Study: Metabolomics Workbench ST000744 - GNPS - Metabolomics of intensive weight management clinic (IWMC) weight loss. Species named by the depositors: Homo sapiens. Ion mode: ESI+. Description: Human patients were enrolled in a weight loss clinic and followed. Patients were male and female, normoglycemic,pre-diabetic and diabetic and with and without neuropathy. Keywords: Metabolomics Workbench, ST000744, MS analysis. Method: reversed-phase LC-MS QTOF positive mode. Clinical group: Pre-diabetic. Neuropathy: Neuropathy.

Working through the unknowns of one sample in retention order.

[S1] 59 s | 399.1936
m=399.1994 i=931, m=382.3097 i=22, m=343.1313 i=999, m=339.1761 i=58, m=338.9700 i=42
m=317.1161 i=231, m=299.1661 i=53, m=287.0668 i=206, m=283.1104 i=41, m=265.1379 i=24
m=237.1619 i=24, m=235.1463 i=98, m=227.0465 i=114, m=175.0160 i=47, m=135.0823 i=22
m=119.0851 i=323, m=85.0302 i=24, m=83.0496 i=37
Losses from the precursor: C4H8 to 343.1313. Fragments with one fitting formula: 119.0851 C9H11+. Formula: undetermined. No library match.

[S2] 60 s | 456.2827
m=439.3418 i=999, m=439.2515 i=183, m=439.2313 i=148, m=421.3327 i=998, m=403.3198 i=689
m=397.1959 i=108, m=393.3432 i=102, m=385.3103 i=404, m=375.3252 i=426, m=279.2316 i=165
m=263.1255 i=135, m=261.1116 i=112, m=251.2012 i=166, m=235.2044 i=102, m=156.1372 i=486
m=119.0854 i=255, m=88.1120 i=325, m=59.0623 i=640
Fragments with one fitting formula: 119.0854 C9H11+, 88.1120 C5H14N+. Formula: undetermined. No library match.

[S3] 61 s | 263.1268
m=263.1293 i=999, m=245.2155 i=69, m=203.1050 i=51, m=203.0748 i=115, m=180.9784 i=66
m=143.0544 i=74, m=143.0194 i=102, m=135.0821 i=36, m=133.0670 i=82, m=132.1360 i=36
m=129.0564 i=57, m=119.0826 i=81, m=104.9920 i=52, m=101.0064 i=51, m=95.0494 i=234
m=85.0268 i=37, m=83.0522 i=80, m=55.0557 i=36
Ion formula probably C15H19O4+.

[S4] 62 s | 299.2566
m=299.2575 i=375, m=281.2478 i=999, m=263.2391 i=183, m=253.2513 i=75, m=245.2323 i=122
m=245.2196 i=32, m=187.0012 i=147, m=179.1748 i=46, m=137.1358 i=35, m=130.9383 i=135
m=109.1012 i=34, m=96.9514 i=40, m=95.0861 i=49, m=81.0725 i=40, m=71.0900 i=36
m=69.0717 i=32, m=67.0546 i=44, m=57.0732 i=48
Ion formula probably C18H35O3+. This scan alone may not settle the call.
Peaks:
67.0546 C5H7+
95.0861 C7H11+
253.2513 C17H33O+ (loss of CH2O2)
281.2478 C18H33O2+ (loss of H2O)
299.2575 precursor
Candidates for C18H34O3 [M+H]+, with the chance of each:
10-Oxooctadecanoic acid, CCCCCCCCC(=O)CCCCCCCCC(=O)O 8%
12-Oxooctadecanoic acid, CCCCCCC(=O)CCCCCCCCCCC(=O)O 4%
none of these 88%

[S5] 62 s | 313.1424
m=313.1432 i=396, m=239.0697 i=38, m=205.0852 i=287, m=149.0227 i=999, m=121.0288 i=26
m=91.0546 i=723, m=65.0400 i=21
[M+H]+ of C19H20O4; probably Benzyl butyl phthalate, CCCCOC(=O)c1ccccc1C(=O)OCc1ccccc1 or a near isomer. Likely class: Benzene and substituted derivatives.
Peaks:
91.0546 C7H7+
149.0227 C8H5O3+ (loss of C11H16O)
205.0852 C12H13O3+ (loss of C7H8O)
313.1432 precursor
Candidates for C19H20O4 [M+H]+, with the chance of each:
Benzyl butyl phthalate, CCCCOC(=O)c1ccccc1C(=O)OCc1ccccc1 45%
none of these 55%

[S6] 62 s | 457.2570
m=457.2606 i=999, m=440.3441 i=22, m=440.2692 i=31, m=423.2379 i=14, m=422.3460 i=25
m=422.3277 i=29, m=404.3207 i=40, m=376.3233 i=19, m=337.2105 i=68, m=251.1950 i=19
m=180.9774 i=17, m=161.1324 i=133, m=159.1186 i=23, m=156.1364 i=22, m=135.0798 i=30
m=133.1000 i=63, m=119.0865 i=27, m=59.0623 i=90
Fragments with one fitting formula: 161.1324 C12H17+, 119.0865 C9H11+. Formula: undetermined. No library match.

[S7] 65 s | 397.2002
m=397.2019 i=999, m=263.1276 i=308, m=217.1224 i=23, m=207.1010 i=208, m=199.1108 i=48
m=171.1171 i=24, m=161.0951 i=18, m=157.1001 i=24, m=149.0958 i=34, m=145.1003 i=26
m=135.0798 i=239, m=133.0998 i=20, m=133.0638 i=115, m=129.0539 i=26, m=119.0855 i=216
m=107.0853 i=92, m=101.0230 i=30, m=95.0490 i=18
Ion formula probably C24H29O5+.
Peaks:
95.0490 C6H7O+
101.0230 C4H5O3+
107.0853 C8H11+
119.0855 C9H11+
129.0539 C6H9O3+
133.0638 C9H9O+
135.0798 C9H11O+
145.1003 C11H13+
149.0958 C10H13O+
157.1001 C12H13+
161.0951 C11H13O+
171.1171 C13H15+
199.1108 C14H15O+ (loss of C10H14O4)
207.1010 C12H15O3+ (loss of C12H14O2)
217.1224 C14H17O2+ (loss of C10H12O3)
263.1276 C15H19O4+ (loss of C9H10O)
397.2019 precursor
Candidates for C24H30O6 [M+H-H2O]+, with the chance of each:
Dimethyldibenzylidene sorbitol, Cc1ccc(C2OC3COC(c4ccc(C)c(C)c4)OC3C(C(O)CO)O2)cc1C 10%
Cc1cc(C)cc(C2OC3COC(c4cc(C)cc(C)c4)OC3C(C(O)CO)O2)c1 3%
none of these 87%

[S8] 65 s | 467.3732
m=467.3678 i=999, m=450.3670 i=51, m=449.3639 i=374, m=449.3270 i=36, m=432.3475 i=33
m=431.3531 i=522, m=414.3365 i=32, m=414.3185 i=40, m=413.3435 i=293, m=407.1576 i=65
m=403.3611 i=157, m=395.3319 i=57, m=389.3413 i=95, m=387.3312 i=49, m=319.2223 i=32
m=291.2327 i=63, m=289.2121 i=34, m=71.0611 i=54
Losses from the precursor: H2O to 449.3639, 2 H2O to 431.3531, 3 H2O to 413.3435. Candidate ion formulas, none certain: C28H51O5+ (score 0.95, explains 51%). Top candidate: [M+H]+ of C28H50O5. If C28H51O5+: assigned ions: 449.3639 C28H49O4+, 431.3531 C28H47O3+, 413.3435 C28H45O2+, 395.3319 C28H43O+, 389.3413 C26H45O2+, 291.2327 C19H31O2+. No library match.

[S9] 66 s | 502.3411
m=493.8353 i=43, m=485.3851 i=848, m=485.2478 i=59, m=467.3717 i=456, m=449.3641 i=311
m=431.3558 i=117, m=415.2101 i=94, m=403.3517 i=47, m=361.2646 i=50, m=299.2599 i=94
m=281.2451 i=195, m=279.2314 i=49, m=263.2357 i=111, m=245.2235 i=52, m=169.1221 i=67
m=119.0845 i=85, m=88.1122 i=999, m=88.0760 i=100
Fragments with one fitting formula: 88.1122 C5H14N+, 88.0760 C4H10NO+. Formula: undetermined. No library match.

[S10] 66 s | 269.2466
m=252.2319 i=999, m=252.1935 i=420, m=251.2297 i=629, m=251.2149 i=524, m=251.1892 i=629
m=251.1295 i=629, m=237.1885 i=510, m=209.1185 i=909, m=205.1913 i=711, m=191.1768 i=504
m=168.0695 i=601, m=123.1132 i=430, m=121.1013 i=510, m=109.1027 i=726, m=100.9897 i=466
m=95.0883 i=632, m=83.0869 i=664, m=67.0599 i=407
Formula: undetermined. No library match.

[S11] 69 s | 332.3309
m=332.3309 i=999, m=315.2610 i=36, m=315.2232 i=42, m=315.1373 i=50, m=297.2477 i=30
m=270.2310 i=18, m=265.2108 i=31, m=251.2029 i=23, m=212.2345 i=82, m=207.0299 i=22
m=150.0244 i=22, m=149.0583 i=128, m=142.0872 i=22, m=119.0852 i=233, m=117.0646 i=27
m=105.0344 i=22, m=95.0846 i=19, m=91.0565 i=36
Ion formula probably C23H42N+.

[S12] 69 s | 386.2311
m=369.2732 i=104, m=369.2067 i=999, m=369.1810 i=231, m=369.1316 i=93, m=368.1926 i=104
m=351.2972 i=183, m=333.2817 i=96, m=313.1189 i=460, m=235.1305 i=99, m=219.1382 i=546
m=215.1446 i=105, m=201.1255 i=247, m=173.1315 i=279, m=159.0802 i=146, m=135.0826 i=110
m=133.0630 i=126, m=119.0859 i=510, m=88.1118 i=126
Fragments with one fitting formula: 119.0859 C9H11+, 88.1118 C5H14N+. Formula: undetermined. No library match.

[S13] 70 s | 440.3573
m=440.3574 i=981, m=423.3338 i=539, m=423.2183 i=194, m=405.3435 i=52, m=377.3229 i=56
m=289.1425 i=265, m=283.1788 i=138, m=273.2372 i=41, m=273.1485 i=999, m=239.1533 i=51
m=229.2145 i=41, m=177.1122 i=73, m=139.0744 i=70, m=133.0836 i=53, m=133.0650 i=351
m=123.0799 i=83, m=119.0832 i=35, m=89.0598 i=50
Ion formula C22H50NO7+; adduct and structure open. This scan alone may not settle the call.

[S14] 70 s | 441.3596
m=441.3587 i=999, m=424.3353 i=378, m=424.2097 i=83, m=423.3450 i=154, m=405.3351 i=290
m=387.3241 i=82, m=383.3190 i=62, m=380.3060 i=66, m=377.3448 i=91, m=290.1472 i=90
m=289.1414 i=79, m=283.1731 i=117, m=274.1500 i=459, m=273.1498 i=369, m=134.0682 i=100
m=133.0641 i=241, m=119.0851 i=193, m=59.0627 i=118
Losses from the precursor: CH2O2 + H2O to 377.3448. Fragments with one fitting formula: 119.0851 C9H11+. Formula: undetermined. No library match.

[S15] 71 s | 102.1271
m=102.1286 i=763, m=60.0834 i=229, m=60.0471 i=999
Ion formula probably C6H16N+.

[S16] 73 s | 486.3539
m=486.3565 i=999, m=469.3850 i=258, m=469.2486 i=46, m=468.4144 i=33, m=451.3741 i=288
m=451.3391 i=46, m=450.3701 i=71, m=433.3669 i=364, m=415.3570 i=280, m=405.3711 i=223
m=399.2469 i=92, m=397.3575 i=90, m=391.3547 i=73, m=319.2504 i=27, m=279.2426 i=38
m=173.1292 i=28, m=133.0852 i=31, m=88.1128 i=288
Fragments with one fitting formula: 88.1128 C5H14N+. Formula: undetermined. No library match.

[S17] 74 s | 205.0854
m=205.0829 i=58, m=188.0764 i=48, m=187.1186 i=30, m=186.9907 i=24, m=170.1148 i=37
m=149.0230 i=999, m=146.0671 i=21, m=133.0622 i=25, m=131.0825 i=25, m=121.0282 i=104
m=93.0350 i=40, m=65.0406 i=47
[M+H-H2O]+ of C12H14O4; probably Monobutyl phthalate, CCCCOC(=O)c1ccccc1C(=O)O or a near isomer. Likely class: Benzene and substituted derivatives.
Peaks:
121.0282 C7H5O2+ (loss of C5H8O)
149.0230 C8H5O3+ (loss of C4H8)
Candidates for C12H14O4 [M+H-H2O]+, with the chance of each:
Monobutyl phthalate, CCCCOC(=O)c1ccccc1C(=O)O 38%
none of these 62%

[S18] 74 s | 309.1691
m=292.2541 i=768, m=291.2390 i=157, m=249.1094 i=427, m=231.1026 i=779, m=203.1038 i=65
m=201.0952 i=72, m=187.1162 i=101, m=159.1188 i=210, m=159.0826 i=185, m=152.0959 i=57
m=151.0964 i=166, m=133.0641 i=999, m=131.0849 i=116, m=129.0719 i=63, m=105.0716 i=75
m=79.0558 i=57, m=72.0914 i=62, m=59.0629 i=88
Ion formula probably C17H25O5+. This scan alone may not settle the call.
Peaks:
131.0849 C10H11+ (loss of C7H14O5)
133.0641 C9H9O+ (loss of C8H16O4)
151.0964 C6H15O4+ (loss of C11H10O)
231.1026 C14H15O3+ (loss of C3H10O2)

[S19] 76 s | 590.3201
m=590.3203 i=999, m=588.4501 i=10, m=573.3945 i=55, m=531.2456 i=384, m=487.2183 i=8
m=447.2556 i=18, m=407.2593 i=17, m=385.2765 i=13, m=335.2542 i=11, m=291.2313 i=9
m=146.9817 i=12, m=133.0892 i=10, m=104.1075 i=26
Likely the lipid LPC 22:6 (C30H50NO7P, [M+Na]+).
Peaks:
104.1075 C5H14NO+
407.2593 C27H35O3+ (loss of C3H15NNaO4P)
447.2556 C29H35O4+ (loss of CH15NNaO3P)
531.2456 C27H41NaO7P+ (loss of C3H9N)
590.3203 precursor

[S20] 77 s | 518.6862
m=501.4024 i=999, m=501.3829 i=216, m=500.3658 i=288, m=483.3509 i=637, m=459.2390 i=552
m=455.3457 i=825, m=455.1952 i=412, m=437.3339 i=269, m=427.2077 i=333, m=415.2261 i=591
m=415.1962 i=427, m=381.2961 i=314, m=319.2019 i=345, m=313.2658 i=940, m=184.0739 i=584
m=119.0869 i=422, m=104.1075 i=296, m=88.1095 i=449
Fragments with one fitting formula: 104.1075 C5H14NO+. Possible markers: 104.1075 (choline). Formula: undetermined. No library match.

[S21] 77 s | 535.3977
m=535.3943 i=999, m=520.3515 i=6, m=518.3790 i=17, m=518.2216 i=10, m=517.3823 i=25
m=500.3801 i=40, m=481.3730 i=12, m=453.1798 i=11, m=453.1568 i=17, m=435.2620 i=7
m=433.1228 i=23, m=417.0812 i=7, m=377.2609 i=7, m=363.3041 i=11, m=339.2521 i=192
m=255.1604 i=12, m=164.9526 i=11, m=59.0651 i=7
Ion formula probably C30H56NaO6+. Another ion of the same compound would help confirm this.
Peaks:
255.1604 C14H23O4+
363.3041 C27H39+ (loss of C3H17NaO6)
535.3943 precursor

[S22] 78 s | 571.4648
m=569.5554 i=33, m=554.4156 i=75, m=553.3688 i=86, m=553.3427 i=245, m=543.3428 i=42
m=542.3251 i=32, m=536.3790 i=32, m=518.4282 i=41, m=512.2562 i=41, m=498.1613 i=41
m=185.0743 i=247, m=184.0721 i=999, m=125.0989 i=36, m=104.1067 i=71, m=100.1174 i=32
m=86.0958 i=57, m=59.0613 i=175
Fragments with one fitting formula: 104.1067 C5H14NO+, 86.0958 C5H12N+, 59.0613 C2H7N2+. Formula: undetermined. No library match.

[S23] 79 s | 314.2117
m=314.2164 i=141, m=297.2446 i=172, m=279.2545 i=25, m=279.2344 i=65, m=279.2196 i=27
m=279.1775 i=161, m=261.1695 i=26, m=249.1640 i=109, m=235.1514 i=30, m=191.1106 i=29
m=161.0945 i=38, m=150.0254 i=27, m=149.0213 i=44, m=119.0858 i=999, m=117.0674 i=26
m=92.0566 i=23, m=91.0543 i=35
Ion formula probably C20H28NO2+. The call may need more than this one scan.
Peaks:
119.0858 C9H11+ (loss of C11H17NO2)
249.1640 C19H21+ (loss of CH7NO2)

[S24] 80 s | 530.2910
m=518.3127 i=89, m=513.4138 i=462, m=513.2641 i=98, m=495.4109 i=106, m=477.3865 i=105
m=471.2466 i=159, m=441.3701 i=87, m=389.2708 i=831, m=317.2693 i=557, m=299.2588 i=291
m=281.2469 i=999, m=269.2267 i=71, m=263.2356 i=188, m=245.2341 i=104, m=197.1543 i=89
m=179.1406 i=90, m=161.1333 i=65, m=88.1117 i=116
Ion formula probably C26H45NO8P+.
Peaks:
88.1117 C5H14N+
161.1333 C12H17+
197.1543 C12H21O2+
263.2356 C18H31O+
269.2267 C20H29+
281.2469 C18H33O2+
299.2588 C18H35O3+
317.2693 C18H37O4+
389.2708 C24H37O4+ (loss of C2H8NO4P)
513.2641 C26H42O8P+ (loss of NH3)

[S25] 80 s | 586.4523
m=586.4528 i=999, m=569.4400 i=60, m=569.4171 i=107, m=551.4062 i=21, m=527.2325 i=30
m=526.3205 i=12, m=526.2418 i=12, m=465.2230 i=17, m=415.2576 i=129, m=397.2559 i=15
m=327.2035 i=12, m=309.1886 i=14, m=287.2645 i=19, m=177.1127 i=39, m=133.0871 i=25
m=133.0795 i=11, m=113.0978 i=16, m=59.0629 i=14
Ion formula C29H64NO10+; adduct and structure open. This scan alone may not settle the call.
